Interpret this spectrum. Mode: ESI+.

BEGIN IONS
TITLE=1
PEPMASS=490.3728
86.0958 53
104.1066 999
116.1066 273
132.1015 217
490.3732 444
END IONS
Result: Fragments: 132.1015 C6H14NO2+, 116.1066 C6H14NO+, 104.1066 C5H14NO+. [M+H]+ of C26H51NO7; probably LDGCC 16:0, CCCCCCCCCCCCCCCC(=O)OCC(O)COC(OCC[N+](C)(C)C)C(=O)[O-] or a near isomer. Confidence 0.83. Eluted at 781 s.
Possible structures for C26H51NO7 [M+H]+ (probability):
  29% LDGCC 16:0, CCCCCCCCCCCCCCCC(=O)OCC(O)COC(OCC[N+](C)(C)C)C(=O)[O-]
  71% not listed

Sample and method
Organism or sample type: Montastraea cavernosa
Instrument: impact II
Preparation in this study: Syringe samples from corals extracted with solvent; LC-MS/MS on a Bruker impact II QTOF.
Material: coral syringe sample
Dataset: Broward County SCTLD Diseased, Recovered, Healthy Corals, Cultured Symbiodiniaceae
